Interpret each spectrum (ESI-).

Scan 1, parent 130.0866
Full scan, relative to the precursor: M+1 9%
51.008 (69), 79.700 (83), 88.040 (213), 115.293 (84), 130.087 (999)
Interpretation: Tentative composition C6H12NO2-. A better scan would help confirm this. RT 1.6 min. Energy setting: 57.

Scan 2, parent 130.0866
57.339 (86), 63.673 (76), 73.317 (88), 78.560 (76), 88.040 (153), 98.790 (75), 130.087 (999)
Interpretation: Composition C6H12NO2-; not identified further. A better scan would help confirm this. RT 1.7 min. Energy setting: 57.

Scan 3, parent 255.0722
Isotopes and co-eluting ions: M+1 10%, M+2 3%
67.937 (269), 75.008 (999, C2H3O3- (loss of C6H12O6)), 92.047 (247), 101.023 (425, C4H5O3- (loss of C4H10O6)), 116.924 (253), 168.218 (258)
Interpretation: Tentative composition C8H15O9-. A better scan would help confirm this. Estimated probability 0.69. RT 1.9 min. Energy setting: 57.

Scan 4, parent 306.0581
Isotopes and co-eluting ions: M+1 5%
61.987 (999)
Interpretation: Likely inorganic or metal-containing ion. Estimated probability 0.65. RT 1.7 min. Energy setting: 57.

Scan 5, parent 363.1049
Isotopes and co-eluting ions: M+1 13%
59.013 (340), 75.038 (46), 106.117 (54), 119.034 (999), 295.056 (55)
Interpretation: Candidate ion formulas, none certain: C11H24O11P- 0.51; C13H19N2O10- 0.25. If C11H24O11P-: fragments: 295.056 C10H16O8P-, 119.034 C4H7O4-, 59.013 C2H3O2-. RT 1.6 min. Energy setting: 57.

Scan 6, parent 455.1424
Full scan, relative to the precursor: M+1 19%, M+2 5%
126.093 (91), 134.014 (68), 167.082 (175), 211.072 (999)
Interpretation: Tentative composition C27H23N2O3S-. Some main peaks are unassigned, so the spectrum may be mixed. RT 1.7 min. Energy setting: 57.

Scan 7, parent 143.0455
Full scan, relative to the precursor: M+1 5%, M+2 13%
70.932 (375), 83.024 (451, C3H3N2O- (loss of C2H4O2)), 84.008 (542, C3H2NO2- (loss of C2H5NO)), 99.019 (628, C3H3N2O2- (loss of C2H4O)), 113.035 (999, C4H5N2O2- (loss of CH2O)), 116.943 (417)
Interpretation: Tentative composition C5H7N2O3-. Estimated probability 0.80. RT 1.8 min. Energy setting: 57.

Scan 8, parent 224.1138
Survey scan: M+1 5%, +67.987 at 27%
63.058 (104), 75.008 (999, C2H3O3- (loss of C6H15NO3)), 76.985 (109), 81.008 (91)
Interpretation: Tentative composition C8H18NO6-. Estimated probability 0.83. RT 1.8 min. Energy setting: 57.

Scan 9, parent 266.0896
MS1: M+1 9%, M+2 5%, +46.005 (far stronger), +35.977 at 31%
92.024 (50, C4H2N3- (loss of C6H10N2O4)), 107.035 (128), 134.046 (999, C5H4N5- deprotonated adenine), 134.076 (22), 266.090 (104, C10H12N5O4- (precursor))
Interpretation: Likely Adenosine, Nc1ncnc2c1ncn2C1OC(CO)C(O)C1O (C10H13N5O4, [M-H]-). Estimated probability 0.78. RT 1.7 min. Energy setting: 57.
Chance of each structure for C10H13N5O4 [M-H]-: Adenosine, Nc1ncnc2c1ncn2C1OC(CO)C(O)C1O 0.78; none of these 0.22

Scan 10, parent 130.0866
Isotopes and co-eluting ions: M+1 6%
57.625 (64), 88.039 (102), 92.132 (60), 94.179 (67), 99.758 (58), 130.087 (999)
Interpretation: Tentative composition C6H12NO2-. A better scan would help confirm this. RT 1.8 min. Energy setting: 57.

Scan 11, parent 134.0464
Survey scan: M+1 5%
65.013 (24, C3HN2- (loss of C2H3N3)), 92.025 (100, C4H2N3- (loss of CH2N2)), 107.035 (334, C4H3N4- (loss of HCN)), 134.047 (999, C5H4N5- (precursor))
Interpretation: [M-H]- of C5H5N5; best candidate, uncertain: Adenine, Nc1nc[nH]c2ncnc1-2. A better scan would help confirm this. Estimated probability 0.61. RT 1.7 min. Energy setting: 57.
Chance of each structure for C5H5N5 [M-H]-: Adenine, Nc1nc[nH]c2ncnc1-2 0.61; none of these 0.39

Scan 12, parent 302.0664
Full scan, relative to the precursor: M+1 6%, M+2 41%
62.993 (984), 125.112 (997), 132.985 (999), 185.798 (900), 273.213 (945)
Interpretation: Composition C10H13ClN5O4-; not identified further. This ion alone may not settle the call. Some main peaks are unassigned, so the spectrum may be mixed. RT 1.8 min. Energy setting: 57.

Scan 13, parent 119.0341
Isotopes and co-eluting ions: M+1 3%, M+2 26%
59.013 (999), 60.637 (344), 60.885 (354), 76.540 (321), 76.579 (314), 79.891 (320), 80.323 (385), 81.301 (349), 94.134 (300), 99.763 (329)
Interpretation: Composition C4H7O4-; not identified further. A better scan would help confirm this. Some main peaks are unassigned, so the spectrum may be mixed. RT 1.8 min. Energy setting: 57.

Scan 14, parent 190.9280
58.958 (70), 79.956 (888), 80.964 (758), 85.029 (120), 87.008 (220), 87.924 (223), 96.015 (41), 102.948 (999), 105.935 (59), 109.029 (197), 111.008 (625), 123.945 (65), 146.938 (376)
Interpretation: Likely inorganic or metal-containing ion. Estimated probability 0.80. The spectrum may be mixed. RT 1.9 min. Energy setting: 57.

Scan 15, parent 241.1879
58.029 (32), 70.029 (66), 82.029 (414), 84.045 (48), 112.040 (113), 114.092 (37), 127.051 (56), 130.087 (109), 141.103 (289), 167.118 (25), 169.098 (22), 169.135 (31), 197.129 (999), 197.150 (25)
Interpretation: No confident match or formula. The spectrum may be mixed. RT 1.6 min. Energy setting: 57.

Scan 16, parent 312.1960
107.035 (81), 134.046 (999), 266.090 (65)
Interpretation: Candidate ion formulas, none certain: C12H30N3O4S- 0.28. The spectrum may be mixed. RT 1.7 min. Energy setting: 57.

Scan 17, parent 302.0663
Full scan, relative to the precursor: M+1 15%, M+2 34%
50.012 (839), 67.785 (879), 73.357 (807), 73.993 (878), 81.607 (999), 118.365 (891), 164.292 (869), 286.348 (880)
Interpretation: Composition C10H13ClN5O4-; not identified further. This ion alone may not settle the call. Some main peaks are unassigned, so the spectrum may be mixed. RT 1.7 min. Energy setting: 57.

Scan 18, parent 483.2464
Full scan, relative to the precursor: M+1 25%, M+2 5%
82.029 (103, C4H4NO-), 83.876 (61), 141.103 (84, C7H13N2O-), 158.032 (62), 191.797 (58), 197.129 (272, C10H17N2O2-), 224.759 (65), 241.119 (999, C11H17N2O4-)
Interpretation: Tentative composition C22H35N4O8-. Estimated probability 0.60. RT 1.7 min. Energy setting: 57.

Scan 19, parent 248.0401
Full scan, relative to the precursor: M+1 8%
68.995 (712, CF3- (loss of C6H5N5O2)), 84.687 (48), 93.603 (40), 106.103 (47), 112.985 (999, C2F3O2- (loss of C5H5N5)), 201.601 (38)
Interpretation: Likely Adenine, Nc1nc[nH]c2ncnc1-2 (C5H5N5, [M+CF3COO]-). This ion alone may not settle the call. Estimated probability 0.88. RT 1.7 min. Energy setting: 57.

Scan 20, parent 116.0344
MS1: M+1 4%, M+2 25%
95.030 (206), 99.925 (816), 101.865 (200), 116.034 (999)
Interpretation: Tentative composition C4H6NO3-. RT 1.7 min. Energy setting: 57.

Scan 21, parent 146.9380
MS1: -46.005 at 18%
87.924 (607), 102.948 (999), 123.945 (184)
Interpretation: Likely inorganic or metal-containing ion. Estimated probability 0.80. RT 1.8 min. Energy setting: 57.

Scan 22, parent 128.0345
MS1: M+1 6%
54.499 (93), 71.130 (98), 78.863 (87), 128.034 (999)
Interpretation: Tentative composition C5H6NO3-. A better scan would help confirm this. RT 1.7 min. Energy setting: 57.

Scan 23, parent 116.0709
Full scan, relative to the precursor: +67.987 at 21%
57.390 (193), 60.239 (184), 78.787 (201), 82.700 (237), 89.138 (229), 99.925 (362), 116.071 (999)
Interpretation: Tentative composition C5H10NO2-. A better scan would help confirm this. Some main peaks are unassigned, so the spectrum may be mixed. RT 1.8 min. Energy setting: 57.

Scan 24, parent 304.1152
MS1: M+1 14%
61.987 (999), 161.985 (54), 197.129 (62, C10H17N2O2- (loss of CHNO5)), 218.899 (52), 241.119 (198)
Interpretation: Tentative composition C11H18N3O7-. Estimated probability 0.70. RT 1.6 min. Energy setting: 57.

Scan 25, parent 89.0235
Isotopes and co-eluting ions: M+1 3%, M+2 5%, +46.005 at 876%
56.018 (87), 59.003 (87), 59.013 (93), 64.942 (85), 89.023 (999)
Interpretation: Composition C3H5O3-; not identified further. A better scan would help confirm this. RT 1.7 min. Energy setting: 57.

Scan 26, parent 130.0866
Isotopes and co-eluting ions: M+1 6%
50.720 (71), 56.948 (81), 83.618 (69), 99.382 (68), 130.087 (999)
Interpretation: Tentative composition C6H12NO2-. A better scan would help confirm this. RT 1.9 min. Energy setting: 57.

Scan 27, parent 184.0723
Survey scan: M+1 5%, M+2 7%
80.005 (117), 85.040 (190, C3H5N2O- (loss of C4H5NO2)), 86.991 (121), 87.055 (223, C3H7N2O- (loss of C4H3NO2)), 96.008 (174, C4H2NO2- (loss of C3H8N2O)), 98.024 (477, C4H4NO2- (loss of C3H6N2O)), 123.056 (198, C6H7N2O- (loss of CH3NO2)), 125.035 (700, C5H5N2O2- (loss of C2H5NO)), 141.067 (280, C6H9N2O2- (loss of HNCO)), 166.062 (504, C7H8N3O2- (loss of H2O)), 168.873 (129), 184.073 (999, C7H10N3O3- (precursor))
Interpretation: Tentatively 2-(5-methyl-3,6-dioxopiperazin-2-yl)acetamide, CC1NC(=O)C(CC(N)=O)NC1=O or a related isomer (C7H11N3O3, [M-H]-). Likely class: Carboxylic acids and derivatives. Estimated probability 0.67. RT 1.6 min. Energy setting: 57.
Chance of each structure for C7H11N3O3 [M-H]-: 2-(5-methyl-3,6-dioxopiperazin-2-yl)acetamide, CC1NC(=O)C(CC(N)=O)NC1=O 0.67; none of these 0.33

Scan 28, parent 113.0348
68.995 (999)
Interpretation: Composition C4H5N2O2-; not identified further. Possibly formed in the source. Some main peaks are unassigned, so the spectrum may be mixed. The spectrum may be mixed. RT 1.8 min. Energy setting: 57.

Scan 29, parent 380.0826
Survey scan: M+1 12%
68.995 (999, CF3-), 78.919 (118), 103.059 (139), 112.985 (965, C2F3O2-), 354.228 (149)
Interpretation: Likely Adenosine, Nc1ncnc2c1ncn2C1OC(CO)C(O)C1O (C10H13N5O4, [M+CF3COO]-). This ion alone may not settle the call. Estimated probability 0.73. RT 1.7 min. Energy setting: 57.

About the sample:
Instrument: Thermo Q Exactive HF hybrid Orbitrap
Run type: pooled QC
Run details: chromatography: HILIC; ACQUITY UPLC BEH Amide (150 x 2.1mm,1.7um); factor: Pool; material: Media; sample source: bacterial growth media
Dataset: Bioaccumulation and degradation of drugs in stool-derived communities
